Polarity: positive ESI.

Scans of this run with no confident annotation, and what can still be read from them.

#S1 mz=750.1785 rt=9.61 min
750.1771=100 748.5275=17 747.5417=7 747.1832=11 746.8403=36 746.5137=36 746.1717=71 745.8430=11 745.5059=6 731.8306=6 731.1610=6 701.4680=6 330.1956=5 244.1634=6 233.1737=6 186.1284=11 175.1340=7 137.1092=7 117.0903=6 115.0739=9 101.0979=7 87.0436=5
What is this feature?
By mass alone: 117.0903 C6H13O2+, 87.0436 C4H7O2+.

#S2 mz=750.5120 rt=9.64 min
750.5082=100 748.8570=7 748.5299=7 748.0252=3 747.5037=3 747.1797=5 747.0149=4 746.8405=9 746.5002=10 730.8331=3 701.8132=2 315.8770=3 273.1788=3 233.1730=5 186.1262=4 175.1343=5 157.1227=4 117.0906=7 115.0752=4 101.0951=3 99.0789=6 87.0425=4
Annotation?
By mass alone: 117.0906 C6H13O2+, 115.0752 C6H11O2+.

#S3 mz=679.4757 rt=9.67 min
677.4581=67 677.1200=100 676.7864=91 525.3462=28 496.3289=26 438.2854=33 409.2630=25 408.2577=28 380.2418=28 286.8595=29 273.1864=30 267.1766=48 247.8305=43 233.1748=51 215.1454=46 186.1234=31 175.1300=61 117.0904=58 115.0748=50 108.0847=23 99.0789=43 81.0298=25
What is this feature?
By mass alone: 117.0904 C6H13O2+, 115.0748 C6H11O2+.

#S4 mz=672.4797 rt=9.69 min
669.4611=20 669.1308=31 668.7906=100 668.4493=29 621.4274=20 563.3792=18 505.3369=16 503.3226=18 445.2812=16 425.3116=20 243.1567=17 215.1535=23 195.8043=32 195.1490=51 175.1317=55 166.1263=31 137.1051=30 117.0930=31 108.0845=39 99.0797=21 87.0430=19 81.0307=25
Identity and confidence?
By mass alone: 99.0797 C6H11O+, 87.0430 C4H7O2+.

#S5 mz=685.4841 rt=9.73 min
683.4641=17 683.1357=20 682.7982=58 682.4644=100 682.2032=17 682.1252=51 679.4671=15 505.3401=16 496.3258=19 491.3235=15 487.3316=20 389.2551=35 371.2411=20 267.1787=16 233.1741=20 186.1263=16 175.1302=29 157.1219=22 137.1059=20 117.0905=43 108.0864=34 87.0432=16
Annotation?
By mass alone: 157.1219 C9H17O2+, 137.1059 C8H13N2+, 117.0905 C6H13O2+, 87.0432 C4H7O2+.

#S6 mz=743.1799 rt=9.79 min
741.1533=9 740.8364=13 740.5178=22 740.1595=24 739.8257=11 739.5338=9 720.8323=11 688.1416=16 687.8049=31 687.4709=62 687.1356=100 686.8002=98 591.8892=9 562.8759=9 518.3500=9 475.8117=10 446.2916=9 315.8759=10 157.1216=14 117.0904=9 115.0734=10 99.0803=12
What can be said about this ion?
By mass alone: 157.1216 C9H17O2+, 117.0904 C6H13O2+, 99.0803 C6H11O+.

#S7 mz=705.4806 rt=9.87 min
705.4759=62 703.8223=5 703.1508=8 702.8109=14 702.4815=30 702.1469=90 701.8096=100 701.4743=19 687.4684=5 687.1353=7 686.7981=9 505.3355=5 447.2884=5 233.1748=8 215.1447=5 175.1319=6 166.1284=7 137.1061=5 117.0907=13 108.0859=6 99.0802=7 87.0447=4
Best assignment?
By mass alone: 137.1061 C8H13N2+, 117.0907 C6H13O2+, 99.0802 C6H11O+.

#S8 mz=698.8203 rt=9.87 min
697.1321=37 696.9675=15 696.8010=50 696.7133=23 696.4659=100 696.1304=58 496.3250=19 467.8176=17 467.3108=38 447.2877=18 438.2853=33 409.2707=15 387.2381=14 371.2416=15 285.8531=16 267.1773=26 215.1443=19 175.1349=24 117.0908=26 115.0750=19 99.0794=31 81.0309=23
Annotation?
By mass alone: 117.0908 C6H13O2+, 115.0750 C6H11O2+.

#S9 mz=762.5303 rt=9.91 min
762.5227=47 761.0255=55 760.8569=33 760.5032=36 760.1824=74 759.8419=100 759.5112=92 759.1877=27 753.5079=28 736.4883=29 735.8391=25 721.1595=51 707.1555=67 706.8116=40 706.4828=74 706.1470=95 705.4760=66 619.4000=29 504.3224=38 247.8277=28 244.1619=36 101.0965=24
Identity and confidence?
Best ion formula, uncertain: C40H77NO10P+. This scan alone may not settle the call. Much of the strong signal is not assigned to this ion.

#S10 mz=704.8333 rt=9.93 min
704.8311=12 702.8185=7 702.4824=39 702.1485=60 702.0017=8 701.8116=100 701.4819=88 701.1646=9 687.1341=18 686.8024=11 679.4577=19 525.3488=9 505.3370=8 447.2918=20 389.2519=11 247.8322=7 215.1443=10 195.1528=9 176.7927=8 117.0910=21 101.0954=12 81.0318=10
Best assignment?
By mass alone: 117.0910 C6H13O2+, 101.0954 C6H13O+.

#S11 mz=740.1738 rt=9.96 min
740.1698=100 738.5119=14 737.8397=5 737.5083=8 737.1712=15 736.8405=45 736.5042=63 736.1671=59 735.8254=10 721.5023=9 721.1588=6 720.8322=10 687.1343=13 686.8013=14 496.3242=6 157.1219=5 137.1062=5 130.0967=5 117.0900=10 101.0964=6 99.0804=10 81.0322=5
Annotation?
By mass alone: 157.1219 C9H17O2+, 137.1062 C8H13N2+, 130.0967 C5H12N3O+, 99.0804 C6H11O+.

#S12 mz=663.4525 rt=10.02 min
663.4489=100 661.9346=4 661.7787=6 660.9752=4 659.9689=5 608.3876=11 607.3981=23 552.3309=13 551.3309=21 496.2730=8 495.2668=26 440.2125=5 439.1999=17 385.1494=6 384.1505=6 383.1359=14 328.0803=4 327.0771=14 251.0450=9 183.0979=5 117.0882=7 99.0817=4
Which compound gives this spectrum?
Tentatively Tris(2,4-di-tert-butylphenyl)phosphate, CC(C)(C)c1ccc(OP(=O)(Oc2ccc(C(C)(C)C)cc2C(C)(C)C)Oc2ccc(C(C)(C)C)cc2C(C)(C)C)c(C(C)(C)C)c1 (C42H63O4P, [M+H]+).

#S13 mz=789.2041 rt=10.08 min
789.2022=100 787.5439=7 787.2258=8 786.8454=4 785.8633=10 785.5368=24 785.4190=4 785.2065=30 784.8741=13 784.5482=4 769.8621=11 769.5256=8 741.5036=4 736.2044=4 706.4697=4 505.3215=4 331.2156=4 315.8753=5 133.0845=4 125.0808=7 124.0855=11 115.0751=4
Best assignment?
By mass alone: 125.0808 C5H9N4+, 115.0751 C6H11O2+.

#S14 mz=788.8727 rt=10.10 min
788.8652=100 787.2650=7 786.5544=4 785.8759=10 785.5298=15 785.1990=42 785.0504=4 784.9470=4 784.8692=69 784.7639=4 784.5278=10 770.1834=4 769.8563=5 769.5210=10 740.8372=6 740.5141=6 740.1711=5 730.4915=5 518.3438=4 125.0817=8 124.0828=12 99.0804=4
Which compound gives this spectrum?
By mass alone: 125.0817 C5H9N4+, 99.0804 C6H11O+.

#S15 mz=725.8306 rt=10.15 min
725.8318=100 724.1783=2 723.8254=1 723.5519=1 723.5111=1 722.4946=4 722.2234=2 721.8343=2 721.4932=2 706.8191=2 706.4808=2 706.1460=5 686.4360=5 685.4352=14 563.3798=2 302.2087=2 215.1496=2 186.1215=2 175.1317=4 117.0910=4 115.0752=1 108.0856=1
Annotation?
By mass alone: 117.0910 C6H13O2+, 115.0752 C6H11O2+.

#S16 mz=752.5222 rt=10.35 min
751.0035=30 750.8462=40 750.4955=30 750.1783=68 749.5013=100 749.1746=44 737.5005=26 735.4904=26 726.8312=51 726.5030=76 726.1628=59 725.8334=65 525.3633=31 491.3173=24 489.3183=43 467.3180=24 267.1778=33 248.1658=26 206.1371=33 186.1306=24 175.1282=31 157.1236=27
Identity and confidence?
Best ion formula, uncertain: C42H75NO8P+. This scan alone may not settle the call.
